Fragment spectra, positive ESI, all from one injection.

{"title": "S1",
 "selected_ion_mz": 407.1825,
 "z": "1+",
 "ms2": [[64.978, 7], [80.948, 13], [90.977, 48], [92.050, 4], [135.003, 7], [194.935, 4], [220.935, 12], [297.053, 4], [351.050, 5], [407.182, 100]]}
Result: Fragments with one fitting formula: 92.050 C6H6N+. tR 5.4 min.

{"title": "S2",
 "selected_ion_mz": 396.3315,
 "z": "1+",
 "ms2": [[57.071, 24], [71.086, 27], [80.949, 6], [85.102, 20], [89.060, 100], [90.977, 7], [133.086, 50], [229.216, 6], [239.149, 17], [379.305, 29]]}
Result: Tentatively 2-[2-[2-[2-(2-decoxyethoxy)ethoxy]ethoxy]ethoxy]ethanol, CCCCCCCCCCOCCOCCOCCOCCOCCO or a related isomer (C20H42O6, [M+NH4]+). Class: Organooxygen compounds. Estimated probability 0.52. tR 5.3 min.
Fragment ions: 379.305 C20H43O6+ (NH3 lost); 239.149 C10H23O6+; 133.086 C6H13O3+; 89.060 C4H9O2+; 85.102 C6H13+; 71.086 C5H11+; 57.071 C4H9+
Structure candidates for C20H42O6 [M+NH4]+, most likely first: 2-[2-[2-[2-(2-decoxyethoxy)ethoxy]ethoxy]ethoxy]ethanol, CCCCCCCCCCOCCOCCOCCOCCOCCO, p=0.52; CCCCC(C)CCCCOCCOCCOCCOCCOCCO, p=0.06; CCCCCCC(C)CCOCCOCCOCCOCCOCCO, p=0.05; CC(C)CCCCCCCOCCOCCOCCOCCOCCO, p=0.04; CCCCCC(C)CCCOCCOCCOCCOCCOCCO, p=0.04; not listed, p=0.29

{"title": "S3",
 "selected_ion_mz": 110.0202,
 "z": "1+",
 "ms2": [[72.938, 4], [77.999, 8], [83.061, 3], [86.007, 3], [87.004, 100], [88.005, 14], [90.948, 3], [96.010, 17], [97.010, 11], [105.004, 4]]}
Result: Probably not a sample metabolite as such: magnesium adduct ion, MgC2H4N3O+. This scan alone may not settle the call. Estimated probability 0.89. tR 5.2 min.

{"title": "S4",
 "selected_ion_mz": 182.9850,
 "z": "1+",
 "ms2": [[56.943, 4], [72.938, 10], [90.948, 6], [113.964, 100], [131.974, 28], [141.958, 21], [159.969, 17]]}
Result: Reads as inorganic or metal-containing ion. Estimated probability 0.80. tR 5.2 min.

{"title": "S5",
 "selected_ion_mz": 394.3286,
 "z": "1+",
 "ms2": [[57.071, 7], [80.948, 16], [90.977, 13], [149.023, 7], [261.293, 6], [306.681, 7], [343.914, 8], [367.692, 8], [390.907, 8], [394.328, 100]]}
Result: Ion formula C22H45NNaO3+; adduct and structure open. This ion alone may not settle the call. tR 5.5 min.

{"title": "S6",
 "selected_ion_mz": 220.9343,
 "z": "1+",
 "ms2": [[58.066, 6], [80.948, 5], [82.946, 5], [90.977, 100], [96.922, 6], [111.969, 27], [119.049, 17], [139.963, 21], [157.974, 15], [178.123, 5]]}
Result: Reads as inorganic or metal-containing ion. Estimated probability 0.80. tR 5.6 min.

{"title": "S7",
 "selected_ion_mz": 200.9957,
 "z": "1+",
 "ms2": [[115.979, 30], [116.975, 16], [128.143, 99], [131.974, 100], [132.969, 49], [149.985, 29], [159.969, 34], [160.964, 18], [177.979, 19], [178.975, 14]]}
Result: Reads as inorganic or metal-containing ion. Estimated probability 0.80. tR 5.2 min.

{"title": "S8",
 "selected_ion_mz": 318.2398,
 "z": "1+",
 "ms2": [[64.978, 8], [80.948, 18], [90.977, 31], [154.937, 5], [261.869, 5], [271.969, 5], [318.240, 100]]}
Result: Ion formula C18H33NNaO2+; adduct and structure open. This ion alone may not settle the call. tR 5.2 min.

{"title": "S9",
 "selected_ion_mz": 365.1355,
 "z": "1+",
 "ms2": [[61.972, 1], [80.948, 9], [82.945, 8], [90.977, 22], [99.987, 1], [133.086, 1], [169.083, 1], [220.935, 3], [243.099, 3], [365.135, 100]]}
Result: Ion formula C20H22NaO5+; adduct and structure open. This ion alone may not settle the call. tR 5.6 min.

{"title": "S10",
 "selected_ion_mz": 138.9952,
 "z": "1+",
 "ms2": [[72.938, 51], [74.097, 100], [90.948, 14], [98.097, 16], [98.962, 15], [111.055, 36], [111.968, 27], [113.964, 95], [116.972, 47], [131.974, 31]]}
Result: Reads as inorganic or metal-containing ion. Estimated probability 0.80. tR 5.4 min.

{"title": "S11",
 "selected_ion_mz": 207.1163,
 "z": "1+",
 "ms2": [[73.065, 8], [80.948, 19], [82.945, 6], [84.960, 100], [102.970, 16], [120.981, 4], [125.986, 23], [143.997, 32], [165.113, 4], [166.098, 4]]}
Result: Ion formula C16H15+; adduct and structure open. This scan alone may not settle the call. Some main peaks are unassigned, so the spectrum may be mixed. tR 5.4 min.

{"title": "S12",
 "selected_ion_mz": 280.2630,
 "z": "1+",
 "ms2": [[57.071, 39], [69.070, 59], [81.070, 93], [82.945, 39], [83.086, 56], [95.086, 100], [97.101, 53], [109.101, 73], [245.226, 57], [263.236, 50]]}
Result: Ion formula C18H34NO+; adduct and structure open. Class: Fatty Acyls. Estimated probability 1.00. tR 5.6 min.
Fragment ions: 263.236 C18H31O+ (NH3 lost); 245.226 C18H29+ (H2O + NH3 lost); 109.101 C8H13+; 97.101 C7H13+; 95.086 C7H11+; 83.086 C6H11+; 81.070 C6H9+; 69.070 C5H9+; 57.071 C4H9+

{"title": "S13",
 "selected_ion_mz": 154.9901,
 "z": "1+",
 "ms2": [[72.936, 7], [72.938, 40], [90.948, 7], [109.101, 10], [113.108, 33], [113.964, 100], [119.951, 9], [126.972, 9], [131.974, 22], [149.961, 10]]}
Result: Reads as inorganic or metal-containing ion. Estimated probability 0.80. tR 5.3 min.

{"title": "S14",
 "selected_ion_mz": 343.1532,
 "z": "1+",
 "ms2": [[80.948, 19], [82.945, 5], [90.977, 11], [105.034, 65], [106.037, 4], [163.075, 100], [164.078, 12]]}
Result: Tentatively Di(propylene glycol) dibenzoate, CC(COCC(C)OC(=O)c1ccccc1)OC(=O)c1ccccc1 or a related isomer (C20H22O5, [M+H]+). This scan alone may not settle the call. Estimated probability 0.57. tR 5.5 min.
Fragment ions: 163.075 C10H11O2+; 105.034 C7H5O+
Structure candidates for C20H22O5 [M+H]+, most likely first: Di(propylene glycol) dibenzoate, CC(COCC(C)OC(=O)c1ccccc1)OC(=O)c1ccccc1, p=0.39; 2-(2-benzoyloxypropoxy)propyl benzoate, CC(COC(=O)c1ccccc1)OCC(C)OC(=O)c1ccccc1, p=0.21; 3-(3-benzoyloxypropoxy)propyl benzoate, O=C(OCCCOCCCOC(=O)c1ccccc1)c1ccccc1, p=0.10; not listed, p=0.30

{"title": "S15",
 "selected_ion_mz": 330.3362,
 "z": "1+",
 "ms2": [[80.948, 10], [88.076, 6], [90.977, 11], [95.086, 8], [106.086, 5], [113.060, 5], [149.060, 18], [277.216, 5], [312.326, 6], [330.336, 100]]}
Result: Ion formula C20H44NO2+; adduct and structure open. tR 5.4 min.

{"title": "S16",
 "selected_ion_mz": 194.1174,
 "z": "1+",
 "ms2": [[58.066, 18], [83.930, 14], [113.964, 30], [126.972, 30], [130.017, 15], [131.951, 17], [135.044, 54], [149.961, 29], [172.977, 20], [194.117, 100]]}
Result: Ion formula C11H16NO2+; adduct and structure open. This scan alone may not settle the call. tR 5.5 min.

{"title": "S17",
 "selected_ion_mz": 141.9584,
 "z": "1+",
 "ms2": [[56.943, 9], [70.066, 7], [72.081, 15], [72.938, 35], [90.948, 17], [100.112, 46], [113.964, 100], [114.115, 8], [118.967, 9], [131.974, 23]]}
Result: Reads as inorganic or metal-containing ion. Estimated probability 0.80. tR 5.5 min.

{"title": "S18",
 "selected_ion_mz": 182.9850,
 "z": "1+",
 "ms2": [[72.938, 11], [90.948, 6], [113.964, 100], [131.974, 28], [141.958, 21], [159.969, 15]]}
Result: Reads as inorganic or metal-containing ion. Estimated probability 0.80. tR 5.6 min.

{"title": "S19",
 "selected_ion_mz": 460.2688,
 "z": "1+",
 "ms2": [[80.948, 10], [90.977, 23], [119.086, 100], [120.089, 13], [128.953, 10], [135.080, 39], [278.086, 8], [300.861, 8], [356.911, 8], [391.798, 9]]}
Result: Ion formula C26H38NO6+; adduct and structure open. This scan alone may not settle the call. Estimated probability 0.95. tR 5.2 min.
Fragment ions: 135.080 C9H11O+; 119.086 C9H11+

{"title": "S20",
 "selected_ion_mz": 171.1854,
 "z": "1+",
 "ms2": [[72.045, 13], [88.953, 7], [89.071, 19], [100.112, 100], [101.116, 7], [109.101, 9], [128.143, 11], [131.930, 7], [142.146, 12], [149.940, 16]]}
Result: C10H23N2+; most likely C10H22N2 as [M+H]+. No structure assigned. Estimated probability 0.88. tR 5.3 min.
Fragment ions: 128.143 C8H18N+ (C2H5N lost); 100.112 C6H14N+ (C4H9N lost)

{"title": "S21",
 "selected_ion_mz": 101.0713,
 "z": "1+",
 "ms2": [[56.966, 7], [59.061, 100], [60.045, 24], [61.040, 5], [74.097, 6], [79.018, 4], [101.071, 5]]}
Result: C4H9N2O+; most likely C4H8N2O as [M+H]+. No structure assigned. Estimated probability 0.80. tR 5.2 min.
Fragment ions: 101.071 precursor; 60.045 C2H6NO+ (C2H3N lost); 59.061 C2H7N2+ (C2H2O lost)
Structure candidates for C4H8N2O [M+H]+, most likely first: N-(1-aminoethenyl)acetamide, C=C(N)NC(C)=O, p=0.19; N-(methyliminomethyl)acetamide, CN=CNC(C)=O, p=0.07; not listed, p=0.74

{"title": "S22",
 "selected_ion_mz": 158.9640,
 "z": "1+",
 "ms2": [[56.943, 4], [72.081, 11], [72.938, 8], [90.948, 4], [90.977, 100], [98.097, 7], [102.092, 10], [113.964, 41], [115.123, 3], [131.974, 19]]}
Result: Reads as inorganic or metal-containing ion. Estimated probability 0.80. tR 5.5 min.

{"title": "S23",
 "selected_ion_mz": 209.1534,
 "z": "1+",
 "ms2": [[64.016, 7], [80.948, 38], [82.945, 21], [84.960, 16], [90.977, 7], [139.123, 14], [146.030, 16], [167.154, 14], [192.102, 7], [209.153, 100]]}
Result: Ion formula C13H21O2+; adduct and structure open. This scan alone may not settle the call. Some main peaks are unassigned, so the spectrum may be mixed. tR 5.3 min.

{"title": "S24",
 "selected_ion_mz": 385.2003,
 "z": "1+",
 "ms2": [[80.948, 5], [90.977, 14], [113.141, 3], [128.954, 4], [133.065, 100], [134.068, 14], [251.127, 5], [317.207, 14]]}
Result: Formula candidates: C23H29O5+ 0.47. tR 5.4 min.

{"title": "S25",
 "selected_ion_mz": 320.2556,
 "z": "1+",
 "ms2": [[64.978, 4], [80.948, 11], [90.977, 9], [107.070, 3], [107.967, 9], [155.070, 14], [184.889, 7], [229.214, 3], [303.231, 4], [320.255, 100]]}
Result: Ion formula C18H35NNaO2+; adduct and structure open. This ion alone may not settle the call. tR 5.5 min.

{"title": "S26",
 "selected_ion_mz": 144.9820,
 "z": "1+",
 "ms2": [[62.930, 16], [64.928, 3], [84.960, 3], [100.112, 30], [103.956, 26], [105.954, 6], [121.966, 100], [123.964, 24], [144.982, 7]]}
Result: Reads as inorganic or metal-containing ion. Estimated probability 0.80. tR 5.2 min.

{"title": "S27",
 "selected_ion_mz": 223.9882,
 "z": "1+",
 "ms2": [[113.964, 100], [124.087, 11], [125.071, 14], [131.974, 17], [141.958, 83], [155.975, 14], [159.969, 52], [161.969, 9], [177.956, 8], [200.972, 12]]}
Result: Reads as inorganic or metal-containing ion. Estimated probability 0.80. tR 5.4 min.

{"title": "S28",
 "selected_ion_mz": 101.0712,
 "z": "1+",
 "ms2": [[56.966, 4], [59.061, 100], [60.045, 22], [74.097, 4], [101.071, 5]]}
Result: C4H9N2O+; most likely C4H8N2O as [M+H]+. No structure assigned. Estimated probability 0.80. tR 5.5 min.
Fragment ions: 101.071 precursor; 60.045 C2H6NO+ (C2H3N lost); 59.061 C2H7N2+ (C2H2O lost)
Structure candidates for C4H8N2O [M+H]+, most likely first: N-(1-aminoethenyl)acetamide, C=C(N)NC(C)=O, p=0.19; N-(methyliminomethyl)acetamide, CN=CNC(C)=O, p=0.07; not listed, p=0.74

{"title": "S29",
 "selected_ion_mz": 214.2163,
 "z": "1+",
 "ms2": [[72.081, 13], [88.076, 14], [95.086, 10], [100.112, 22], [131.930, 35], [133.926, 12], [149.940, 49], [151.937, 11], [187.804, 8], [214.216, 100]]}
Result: C13H28NO+; most likely C13H27NO as [M+H]+. No structure assigned. tR 5.3 min.

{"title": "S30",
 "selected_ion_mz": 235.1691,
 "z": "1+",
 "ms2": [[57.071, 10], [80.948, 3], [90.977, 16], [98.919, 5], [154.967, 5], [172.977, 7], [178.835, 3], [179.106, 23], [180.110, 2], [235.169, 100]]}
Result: [M+H]+ of C15H22O2, probably 3,5-Ditert-butyl-4-hydroxybenzaldehyde, CC(C)(C)c1cc(C=O)cc(C(C)(C)C)c1O. tR 5.4 min.

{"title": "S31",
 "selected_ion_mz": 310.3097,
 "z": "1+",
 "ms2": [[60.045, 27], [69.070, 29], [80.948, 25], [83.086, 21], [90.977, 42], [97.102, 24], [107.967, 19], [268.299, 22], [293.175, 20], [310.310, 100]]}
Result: C20H40NO+; most likely C20H39NO as [M+H]+. No structure assigned. Estimated probability 0.73. tR 5.6 min.
Fragment ions: 310.310 precursor; 268.299 C18H38N+ (C2H2O lost); 97.102 C7H13+; 83.086 C6H11+; 69.070 C5H9+; 60.045 C2H6NO+
Structure candidates for C20H39NO [M+H]+, most likely first: N-[(Z)-octadec-9-enyl]acetamide, CCCCCCCCC=CCCCCCCCCNC(C)=O, p=0.33; not listed, p=0.67

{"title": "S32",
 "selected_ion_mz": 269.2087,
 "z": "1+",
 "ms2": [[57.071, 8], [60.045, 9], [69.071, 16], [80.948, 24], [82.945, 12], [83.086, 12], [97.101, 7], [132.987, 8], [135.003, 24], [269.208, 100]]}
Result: Ion formula C14H30NaO3+; adduct and structure open. This ion alone may not settle the call. tR 5.4 min.

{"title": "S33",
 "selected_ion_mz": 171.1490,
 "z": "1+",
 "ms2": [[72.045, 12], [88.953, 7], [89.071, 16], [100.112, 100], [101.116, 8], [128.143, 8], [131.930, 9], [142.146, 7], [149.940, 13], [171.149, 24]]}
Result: C9H19N2O+; most likely C9H18N2O as [M+H]+. No structure assigned. Estimated probability 0.89. tR 5.4 min.
Fragment ions: 171.149 precursor; 128.143 C8H18N+ (HNCO lost); 100.112 C6H14N+ (C3H5NO lost); 89.071 C3H9N2O+ (C6H10 lost); 72.045 C3H6NO+ (C6H13N lost)
Structure candidates for C9H18N2O [M+H]+, most likely first: 2-amino-N-cyclohexylpropanamide, CC(N)C(=O)NC1CCCCC1, p=0.21; not listed, p=0.79

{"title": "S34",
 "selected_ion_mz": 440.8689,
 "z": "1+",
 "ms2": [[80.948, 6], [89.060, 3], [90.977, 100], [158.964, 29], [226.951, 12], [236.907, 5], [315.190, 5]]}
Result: Reads as inorganic or metal-containing ion. Estimated probability 0.80. tR 5.4 min.

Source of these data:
Sample origin: Homo sapiens
Acquired on: Q Exactive
Run details: material: blood plasma
Project: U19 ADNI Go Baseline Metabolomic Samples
